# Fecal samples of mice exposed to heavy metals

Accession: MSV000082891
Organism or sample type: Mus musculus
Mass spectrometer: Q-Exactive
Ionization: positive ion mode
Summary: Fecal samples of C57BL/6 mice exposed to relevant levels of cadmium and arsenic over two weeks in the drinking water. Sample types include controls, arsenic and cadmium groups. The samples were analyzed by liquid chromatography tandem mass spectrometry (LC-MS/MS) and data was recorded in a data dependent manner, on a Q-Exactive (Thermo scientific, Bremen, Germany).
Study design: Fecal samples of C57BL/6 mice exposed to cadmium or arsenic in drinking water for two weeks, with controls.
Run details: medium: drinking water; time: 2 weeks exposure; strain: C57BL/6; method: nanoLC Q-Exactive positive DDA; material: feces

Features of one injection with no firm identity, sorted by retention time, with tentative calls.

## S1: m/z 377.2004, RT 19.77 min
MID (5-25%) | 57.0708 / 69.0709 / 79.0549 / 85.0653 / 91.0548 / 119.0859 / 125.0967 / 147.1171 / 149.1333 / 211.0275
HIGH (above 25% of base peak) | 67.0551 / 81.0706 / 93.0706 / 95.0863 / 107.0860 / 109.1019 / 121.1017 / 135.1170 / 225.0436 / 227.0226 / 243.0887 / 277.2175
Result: Best ion formula, uncertain: C18H33O6S+. A better scan would help confirm this.
Peak formulas, by exact mass: m/z 57.0708 C4H9+; m/z 67.0551 C5H7+; m/z 69.0709 C5H9+; m/z 79.0549 C6H7+; m/z 81.0706 C6H9+; m/z 85.0653 C5H9O+; m/z 91.0548 C7H7+; m/z 93.0706 C7H9+; m/z 95.0863 C7H11+; m/z 107.0860 C8H11+; m/z 109.1019 C8H13+; m/z 119.0859 C9H11+; m/z 121.1017 C9H13+; m/z 125.0967 C8H13O+; m/z 135.1170 C10H15+; m/z 147.1171 C11H15+; m/z 149.1333 C11H17+; m/z 211.0275 C6H11O6S+; m/z 225.0436 C7H13O6S+; m/z 243.0887 C11H15O6+; m/z 277.2175 C18H29O2+ (H4O4S lost)

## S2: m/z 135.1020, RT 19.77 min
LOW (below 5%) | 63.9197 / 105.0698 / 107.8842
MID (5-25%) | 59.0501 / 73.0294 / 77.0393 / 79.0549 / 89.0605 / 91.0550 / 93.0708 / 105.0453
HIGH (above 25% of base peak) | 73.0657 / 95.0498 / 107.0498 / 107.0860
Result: The ion is C6H15O3+.

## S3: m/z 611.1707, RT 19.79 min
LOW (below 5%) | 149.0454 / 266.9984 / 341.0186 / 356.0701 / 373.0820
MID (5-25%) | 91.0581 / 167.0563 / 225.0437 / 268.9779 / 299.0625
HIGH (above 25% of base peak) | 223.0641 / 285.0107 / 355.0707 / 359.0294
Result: Reads as siloxane background ion.

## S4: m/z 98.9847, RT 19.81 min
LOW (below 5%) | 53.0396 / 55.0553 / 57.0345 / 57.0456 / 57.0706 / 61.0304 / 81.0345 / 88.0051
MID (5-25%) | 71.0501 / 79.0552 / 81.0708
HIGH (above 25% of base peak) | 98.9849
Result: Unassigned.

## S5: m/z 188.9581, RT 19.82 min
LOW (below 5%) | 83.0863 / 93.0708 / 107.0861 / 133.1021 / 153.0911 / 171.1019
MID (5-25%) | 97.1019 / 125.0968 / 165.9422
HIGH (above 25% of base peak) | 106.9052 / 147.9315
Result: Reads as inorganic or metal-containing ion.

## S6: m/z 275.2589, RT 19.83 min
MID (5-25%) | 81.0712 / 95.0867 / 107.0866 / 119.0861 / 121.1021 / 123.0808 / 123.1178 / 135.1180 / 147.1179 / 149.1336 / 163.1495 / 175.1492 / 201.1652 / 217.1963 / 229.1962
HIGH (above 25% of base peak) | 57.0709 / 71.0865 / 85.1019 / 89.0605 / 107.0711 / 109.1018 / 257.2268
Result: C16H35O3+; most likely C16H34O3 as [M+H]+. No structure assigned.
Peak formulas, by exact mass: m/z 57.0709 C4H9+; m/z 71.0865 C5H11+; m/z 81.0712 C6H9+; m/z 85.1019 C6H13+; m/z 95.0867 C7H11+; m/z 107.0711 C4H11O3+; m/z 107.0866 C8H11+; m/z 109.1018 C8H13+; m/z 121.1021 C9H13+; m/z 123.1178 C9H15+; m/z 135.1180 C10H15+; m/z 149.1336 C11H17+
Ranked candidates for C16H34O3 [M+H]+: 2-(2-dodecoxyethoxy)ethanol, CCCCCCCCCCCCOCCOCCO: 36%; none of these: 64%

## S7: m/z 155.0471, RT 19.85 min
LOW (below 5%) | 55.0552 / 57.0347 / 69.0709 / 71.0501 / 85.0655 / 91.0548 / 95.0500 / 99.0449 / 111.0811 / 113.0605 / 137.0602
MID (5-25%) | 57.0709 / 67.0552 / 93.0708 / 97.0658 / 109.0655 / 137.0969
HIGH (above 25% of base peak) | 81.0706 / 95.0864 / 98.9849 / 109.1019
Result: Neutral losses: C4H8 to 98.9849. By mass alone: 67.0552 C5H7+, 57.0709 C4H9+.

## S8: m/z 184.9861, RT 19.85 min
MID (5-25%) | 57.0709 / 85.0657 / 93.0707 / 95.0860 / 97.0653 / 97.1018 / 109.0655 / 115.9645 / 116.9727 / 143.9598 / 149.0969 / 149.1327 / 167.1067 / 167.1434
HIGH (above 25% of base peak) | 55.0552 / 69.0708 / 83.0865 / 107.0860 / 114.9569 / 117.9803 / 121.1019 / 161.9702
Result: Not annotated.

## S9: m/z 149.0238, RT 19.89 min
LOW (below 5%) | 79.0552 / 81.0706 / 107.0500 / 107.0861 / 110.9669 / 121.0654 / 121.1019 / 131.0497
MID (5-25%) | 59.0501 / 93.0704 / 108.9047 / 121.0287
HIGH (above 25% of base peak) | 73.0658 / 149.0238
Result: Best ion formula, uncertain: C8H5O3+. This spectrum alone may not be enough to confirm it.

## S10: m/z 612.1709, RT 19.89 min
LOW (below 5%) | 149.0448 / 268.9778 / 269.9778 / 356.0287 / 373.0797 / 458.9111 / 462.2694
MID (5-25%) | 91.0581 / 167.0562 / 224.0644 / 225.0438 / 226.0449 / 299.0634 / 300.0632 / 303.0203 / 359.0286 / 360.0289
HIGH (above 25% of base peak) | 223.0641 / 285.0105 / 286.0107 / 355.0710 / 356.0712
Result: Reads as siloxane background ion.

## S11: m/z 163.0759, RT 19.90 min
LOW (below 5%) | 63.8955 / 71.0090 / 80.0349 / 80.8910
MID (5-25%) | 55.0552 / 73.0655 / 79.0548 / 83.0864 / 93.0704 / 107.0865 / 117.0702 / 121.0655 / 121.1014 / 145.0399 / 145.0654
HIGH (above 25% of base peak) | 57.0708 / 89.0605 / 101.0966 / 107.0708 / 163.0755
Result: The ion is C10H11O2+.

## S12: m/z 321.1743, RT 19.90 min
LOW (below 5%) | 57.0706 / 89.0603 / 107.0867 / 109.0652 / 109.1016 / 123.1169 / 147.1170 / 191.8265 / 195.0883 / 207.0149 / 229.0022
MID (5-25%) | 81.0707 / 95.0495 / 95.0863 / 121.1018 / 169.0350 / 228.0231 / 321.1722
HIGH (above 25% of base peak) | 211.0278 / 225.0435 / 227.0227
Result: By mass alone: 121.1018 C9H13+, 95.0863 C7H11+, 95.0495 C6H7O+, 81.0707 C6H9+.

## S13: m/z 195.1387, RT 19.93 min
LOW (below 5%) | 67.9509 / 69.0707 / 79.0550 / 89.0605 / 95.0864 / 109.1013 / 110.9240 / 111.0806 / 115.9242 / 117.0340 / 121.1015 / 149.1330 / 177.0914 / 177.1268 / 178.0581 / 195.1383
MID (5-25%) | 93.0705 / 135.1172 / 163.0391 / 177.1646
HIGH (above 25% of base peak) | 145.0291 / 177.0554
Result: C12H19O2+; most likely C12H18O2 as [M+H]+. No structure assigned. Much of the strong signal is not assigned to this ion.

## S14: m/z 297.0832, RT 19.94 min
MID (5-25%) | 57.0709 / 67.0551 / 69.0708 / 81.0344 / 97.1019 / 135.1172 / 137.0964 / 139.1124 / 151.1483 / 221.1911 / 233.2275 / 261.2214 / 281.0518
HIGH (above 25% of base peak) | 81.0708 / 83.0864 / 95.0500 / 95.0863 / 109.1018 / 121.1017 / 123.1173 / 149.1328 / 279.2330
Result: By mass alone: 95.0863 C7H11+, 95.0500 C6H7O+, 83.0864 C6H11+, 81.0708 C6H9+, 81.0344 C5H5O+, 69.0708 C5H9+, 67.0551 C5H7+, 57.0709 C4H9+.

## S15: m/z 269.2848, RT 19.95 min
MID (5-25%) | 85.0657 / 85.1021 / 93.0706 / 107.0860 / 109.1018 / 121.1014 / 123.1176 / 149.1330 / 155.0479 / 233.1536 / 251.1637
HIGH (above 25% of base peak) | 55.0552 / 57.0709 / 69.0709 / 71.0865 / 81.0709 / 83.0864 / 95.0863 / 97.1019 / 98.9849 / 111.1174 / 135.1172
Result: A weak lead: FOH 18:1, C18H36O, [M+H]+.
Peak formulas, by exact mass: m/z 55.0552 C4H7+; m/z 57.0709 C4H9+; m/z 69.0709 C5H9+; m/z 71.0865 C5H11+; m/z 81.0709 C6H9+; m/z 83.0864 C6H11+; m/z 85.0657 C5H9O+; m/z 85.1021 C6H13+; m/z 95.0863 C7H11+; m/z 97.1019 C7H13+; m/z 109.1018 C8H13+; m/z 111.1174 C8H15+; m/z 123.1176 C9H15+

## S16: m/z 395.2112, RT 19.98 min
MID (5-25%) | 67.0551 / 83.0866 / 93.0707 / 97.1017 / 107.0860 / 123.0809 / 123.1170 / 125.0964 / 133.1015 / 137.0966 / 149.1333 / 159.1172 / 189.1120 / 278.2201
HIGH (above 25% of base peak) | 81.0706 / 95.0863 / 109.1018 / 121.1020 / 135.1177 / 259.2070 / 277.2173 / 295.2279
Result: Best ion formula, uncertain: C18H35O7S+. This ion alone may not settle the call.
Peak formulas, by exact mass: m/z 67.0551 C5H7+; m/z 81.0706 C6H9+; m/z 83.0866 C6H11+; m/z 93.0707 C7H9+; m/z 95.0863 C7H11+; m/z 97.1017 C7H13+; m/z 107.0860 C8H11+; m/z 109.1018 C8H13+; m/z 121.1020 C9H13+; m/z 123.0809 C8H11O+; m/z 123.1170 C9H15+; m/z 125.0964 C8H13O+; m/z 133.1015 C10H13+; m/z 135.1177 C10H15+; m/z 137.0966 C9H13O+; m/z 149.1333 C11H17+; m/z 159.1172 C12H15+; m/z 295.2279 C18H31O3+ (H4O4S lost)

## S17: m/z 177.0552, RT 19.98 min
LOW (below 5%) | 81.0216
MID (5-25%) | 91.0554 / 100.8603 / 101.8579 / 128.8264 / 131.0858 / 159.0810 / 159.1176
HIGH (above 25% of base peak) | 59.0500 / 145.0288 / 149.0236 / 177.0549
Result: C10H9O3+; most likely C10H8O3 as [M+H]+. No structure assigned.
Peak formulas, by exact mass: m/z 91.0554 C7H7+ (C3H2O3 lost); m/z 145.0288 C9H5O2+ (CH4O lost); m/z 149.0236 C8H5O3+ (C2H4 lost); m/z 177.0549 C10H9O3+ precursor
Ranked candidates for C10H10O4 [M+H-H2O]+: Monoethyl phthalate, CCOC(=O)c1ccccc1C(=O)O: 16%; none of these: 84%

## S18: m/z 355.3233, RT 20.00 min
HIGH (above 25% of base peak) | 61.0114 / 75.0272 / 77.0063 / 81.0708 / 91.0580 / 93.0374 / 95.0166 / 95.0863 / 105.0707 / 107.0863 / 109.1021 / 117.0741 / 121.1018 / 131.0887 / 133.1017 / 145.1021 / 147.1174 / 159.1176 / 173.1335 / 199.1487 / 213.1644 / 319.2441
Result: By mass alone: 147.1174 C11H15+, 145.1021 C11H13+, 133.1017 C10H13+, 121.1018 C9H13+, 109.1021 C8H13+, 107.0863 C8H11+, 105.0707 C8H9+, 95.0863 C7H11+, 81.0708 C6H9+.
